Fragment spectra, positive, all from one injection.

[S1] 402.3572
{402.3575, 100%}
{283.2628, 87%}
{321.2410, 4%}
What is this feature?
Ion formula probably C23H48NO4+. A better scan would help confirm this. Confidence 0.81. Elutes at 116 s.
Peak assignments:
- 402.3575 precursor
- 283.2628 C18H35O2+

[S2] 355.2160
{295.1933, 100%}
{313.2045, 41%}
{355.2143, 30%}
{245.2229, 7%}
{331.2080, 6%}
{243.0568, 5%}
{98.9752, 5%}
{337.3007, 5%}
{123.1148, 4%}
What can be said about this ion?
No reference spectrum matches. Formula: undetermined. Losses from the precursor: C2H2O to 313.2045, C2H4O2 to 295.1933. Elutes at 138 s.

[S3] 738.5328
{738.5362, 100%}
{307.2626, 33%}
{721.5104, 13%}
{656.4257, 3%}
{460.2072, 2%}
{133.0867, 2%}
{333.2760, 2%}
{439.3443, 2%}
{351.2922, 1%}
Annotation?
Ion formula probably C36H77NNaO12+. This ion alone may not settle the call. Confidence 0.82. Elutes at 136 s.
Peak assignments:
- 738.5362 precursor
- 721.5104 C36H74NaO12+
- 133.0867 C6H13O3+

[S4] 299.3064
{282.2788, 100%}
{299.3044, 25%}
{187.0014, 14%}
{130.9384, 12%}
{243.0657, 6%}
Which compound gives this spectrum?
Ion C18H39N2O+, likely [M+H]+ of C18H38N2O; structure open. Confidence 0.70. Elutes at 127 s.
Candidates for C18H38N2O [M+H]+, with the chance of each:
- 25% N-(2-aminoethyl)hexadecanamide, CCCCCCCCCCCCCCCC(=O)NCCN
- 7% CCCCCCCCCCCCCCC(=O)NCCCN (in silico)
- 68% something else
Peak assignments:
- 299.3044 precursor
- 282.2788 C18H36NO+

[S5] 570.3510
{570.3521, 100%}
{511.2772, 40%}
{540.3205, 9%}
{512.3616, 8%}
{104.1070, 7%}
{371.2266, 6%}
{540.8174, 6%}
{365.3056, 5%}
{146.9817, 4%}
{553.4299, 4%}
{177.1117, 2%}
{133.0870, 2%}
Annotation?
Ion formula probably C28H54NNaO7P+. Class: Glycerophospholipids. Confidence 0.61. Elutes at 119 s.
Peak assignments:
- 570.3521 precursor
- 511.2772 C25H45NaO7P+
- 365.3056 C23H41O3+
- 146.9817 C2H5NaO4P+
- 104.1070 C5H14NO+

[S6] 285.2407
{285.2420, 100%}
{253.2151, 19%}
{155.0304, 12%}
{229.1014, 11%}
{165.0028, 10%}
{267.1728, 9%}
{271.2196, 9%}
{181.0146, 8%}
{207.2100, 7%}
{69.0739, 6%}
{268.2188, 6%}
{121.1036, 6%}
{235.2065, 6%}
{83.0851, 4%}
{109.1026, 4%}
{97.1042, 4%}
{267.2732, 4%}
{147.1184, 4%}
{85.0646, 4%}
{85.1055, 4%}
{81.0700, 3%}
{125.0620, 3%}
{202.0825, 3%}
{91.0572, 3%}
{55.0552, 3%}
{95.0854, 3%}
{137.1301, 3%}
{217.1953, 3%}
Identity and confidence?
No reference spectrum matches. Formula: undetermined. Losses from the precursor: CH4O to 253.2151. By mass alone: 95.0854 C7H11+, 83.0851 C6H11+, 81.0700 C6H9+, 55.0552 C4H7+. Elutes at 108 s.

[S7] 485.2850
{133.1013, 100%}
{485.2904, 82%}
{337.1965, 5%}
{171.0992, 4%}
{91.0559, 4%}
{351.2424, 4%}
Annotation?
[M+H]+ of C29H40O6, probably CCCc1ccc(C2OC(C(O)CO)C3OC(c4ccc(CCC)cc4)OC(CCC)C3O2)cc1. Class: Benzene and substituted derivatives. Confidence 0.84. Elutes at 120 s.
Candidates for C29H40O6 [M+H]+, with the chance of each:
- 84% CCCc1ccc(C2OC(C(O)CO)C3OC(c4ccc(CCC)cc4)OC(CCC)C3O2)cc1
- 16% something else
Peak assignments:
- 485.2904 precursor
- 337.1965 C26H25+
- 133.1013 C10H13+

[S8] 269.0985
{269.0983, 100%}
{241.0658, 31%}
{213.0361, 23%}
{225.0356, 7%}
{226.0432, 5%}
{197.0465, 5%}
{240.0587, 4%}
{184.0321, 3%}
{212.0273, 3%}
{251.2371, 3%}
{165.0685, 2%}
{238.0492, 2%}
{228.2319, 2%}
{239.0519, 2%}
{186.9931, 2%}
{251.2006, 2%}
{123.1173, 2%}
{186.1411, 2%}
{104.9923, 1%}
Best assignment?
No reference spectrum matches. Formula: undetermined. Losses from the precursor: C2H4 to 241.0658, C4H8 to 213.0361. Elutes at 107 s.

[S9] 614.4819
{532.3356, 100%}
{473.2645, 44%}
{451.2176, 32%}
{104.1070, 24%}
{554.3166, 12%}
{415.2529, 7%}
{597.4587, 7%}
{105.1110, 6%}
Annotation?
The ion is C31H68NO10+. A better scan would help confirm this. Elutes at 119 s.

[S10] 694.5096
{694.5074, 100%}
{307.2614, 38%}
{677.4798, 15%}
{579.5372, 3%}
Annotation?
Ion formula probably C36H72NO11+. Confidence 0.65. Elutes at 139 s.
Candidates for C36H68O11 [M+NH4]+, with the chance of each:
- 20% CCCCCC=CCC=CCCCCCCCC(=O)OCCOCCOCCOCCOCCOCCOCCOCCOCCO (in silico)
- 80% something else
Peak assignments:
- 694.5074 precursor
- 677.4798 C36H69O11+
- 307.2614 C20H35O2+

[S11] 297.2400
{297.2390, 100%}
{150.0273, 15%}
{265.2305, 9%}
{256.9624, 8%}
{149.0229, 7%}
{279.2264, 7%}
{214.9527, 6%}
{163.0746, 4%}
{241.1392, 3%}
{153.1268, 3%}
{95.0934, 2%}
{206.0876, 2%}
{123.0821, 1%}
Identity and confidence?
Ion formula probably C16H34NaO3+. This ion alone may not settle the call. Elutes at 118 s.

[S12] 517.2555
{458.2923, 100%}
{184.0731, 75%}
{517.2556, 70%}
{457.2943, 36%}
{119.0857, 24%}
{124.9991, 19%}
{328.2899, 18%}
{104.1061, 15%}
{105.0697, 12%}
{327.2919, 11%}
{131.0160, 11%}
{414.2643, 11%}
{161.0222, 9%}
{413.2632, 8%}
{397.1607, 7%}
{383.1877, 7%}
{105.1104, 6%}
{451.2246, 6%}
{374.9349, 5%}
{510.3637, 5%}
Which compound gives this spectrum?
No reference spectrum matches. Formula: undetermined. By mass alone: 119.0857 C9H11+, 105.0697 C8H9+, 104.1061 C5H14NO+. Elutes at 119 s.

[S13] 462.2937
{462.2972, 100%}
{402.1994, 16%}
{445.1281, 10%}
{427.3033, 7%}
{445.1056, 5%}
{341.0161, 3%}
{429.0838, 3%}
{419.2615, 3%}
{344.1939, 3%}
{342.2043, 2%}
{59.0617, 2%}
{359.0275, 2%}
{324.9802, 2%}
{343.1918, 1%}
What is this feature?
Ion formula probably C23H45NO6P+. This ion alone may not settle the call. Elutes at 111 s.

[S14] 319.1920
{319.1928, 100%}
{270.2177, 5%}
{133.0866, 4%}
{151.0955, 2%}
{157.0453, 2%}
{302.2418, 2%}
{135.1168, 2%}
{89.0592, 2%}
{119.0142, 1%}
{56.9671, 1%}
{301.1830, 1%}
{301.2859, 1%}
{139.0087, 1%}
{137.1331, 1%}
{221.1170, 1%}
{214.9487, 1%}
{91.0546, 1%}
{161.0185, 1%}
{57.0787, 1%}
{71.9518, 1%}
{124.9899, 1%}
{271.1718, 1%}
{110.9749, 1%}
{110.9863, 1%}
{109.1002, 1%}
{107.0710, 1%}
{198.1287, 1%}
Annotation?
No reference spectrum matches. Formula: undetermined. By mass alone: 137.1331 C10H17+, 135.1168 C10H15+, 91.0546 C7H7+, 89.0592 C4H9O2+. Often a marker: 91.0546 (benzyl or tropylium), 89.0592 (polyethylene glycol unit); isomers are possible. Elutes at 116 s.

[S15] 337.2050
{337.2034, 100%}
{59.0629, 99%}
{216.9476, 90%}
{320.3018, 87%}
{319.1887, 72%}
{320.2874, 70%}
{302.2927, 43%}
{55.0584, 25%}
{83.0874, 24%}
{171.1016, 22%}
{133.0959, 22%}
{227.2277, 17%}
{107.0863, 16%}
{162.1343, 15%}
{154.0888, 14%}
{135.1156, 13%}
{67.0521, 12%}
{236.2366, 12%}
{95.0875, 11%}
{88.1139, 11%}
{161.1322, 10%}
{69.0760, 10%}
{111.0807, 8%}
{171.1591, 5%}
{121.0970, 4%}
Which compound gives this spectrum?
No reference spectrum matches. Formula: undetermined. By mass alone: 171.1591 C8H19N4+, 161.1322 C12H17+, 133.0959 C5H13N2O2+, 107.0863 C8H11+. Elutes at 118 s.

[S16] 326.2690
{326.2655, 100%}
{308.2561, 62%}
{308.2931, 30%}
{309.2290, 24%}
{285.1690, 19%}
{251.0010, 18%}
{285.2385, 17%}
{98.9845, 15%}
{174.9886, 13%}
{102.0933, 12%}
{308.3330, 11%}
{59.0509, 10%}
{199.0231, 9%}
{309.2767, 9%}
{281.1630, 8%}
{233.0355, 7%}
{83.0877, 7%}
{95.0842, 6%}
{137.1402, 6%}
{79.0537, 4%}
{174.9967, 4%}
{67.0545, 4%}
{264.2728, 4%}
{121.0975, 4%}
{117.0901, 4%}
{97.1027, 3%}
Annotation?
The ion is C19H36NO3+. Elutes at 138 s.

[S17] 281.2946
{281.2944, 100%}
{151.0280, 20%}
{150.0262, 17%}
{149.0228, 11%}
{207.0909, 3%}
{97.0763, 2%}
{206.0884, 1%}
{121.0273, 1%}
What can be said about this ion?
Ion formula probably C18H37N2+. Elutes at 126 s.

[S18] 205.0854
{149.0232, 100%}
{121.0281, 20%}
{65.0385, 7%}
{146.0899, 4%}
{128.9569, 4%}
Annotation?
[M+H-H2O]+ of C12H14O4; probably Monobutyl phthalate, CCCCOC(=O)c1ccccc1C(=O)O or a near isomer. Class: Benzene and substituted derivatives. Confidence 0.81. Elutes at 137 s.
Candidates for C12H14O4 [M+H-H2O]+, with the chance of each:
- 38% Monobutyl phthalate, CCCCOC(=O)c1ccccc1C(=O)O
- 62% something else
Peak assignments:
- 149.0232 C8H5O3+
- 121.0281 C7H5O2+
- 65.0385 C5H5+

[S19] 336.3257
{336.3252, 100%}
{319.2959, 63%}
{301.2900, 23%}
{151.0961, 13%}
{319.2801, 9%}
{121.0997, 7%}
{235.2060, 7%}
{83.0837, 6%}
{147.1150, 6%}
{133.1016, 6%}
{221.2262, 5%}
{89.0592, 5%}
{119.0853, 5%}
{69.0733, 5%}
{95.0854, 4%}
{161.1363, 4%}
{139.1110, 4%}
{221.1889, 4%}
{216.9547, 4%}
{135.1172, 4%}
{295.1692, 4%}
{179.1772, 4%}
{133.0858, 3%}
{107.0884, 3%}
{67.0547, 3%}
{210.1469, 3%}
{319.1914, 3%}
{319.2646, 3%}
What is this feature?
Ion formula probably C22H42NO+. Elutes at 110 s.

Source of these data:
Sample origin: Homo sapiens
Run details: strain: Huh7 Lok cell line; dose: 200 uM; treatment: oleic acid; genotype: GCKR knockdown; time: 24 h; medium: delipidated serum DMEM; method: QTOF positive mode; material: cells
Study: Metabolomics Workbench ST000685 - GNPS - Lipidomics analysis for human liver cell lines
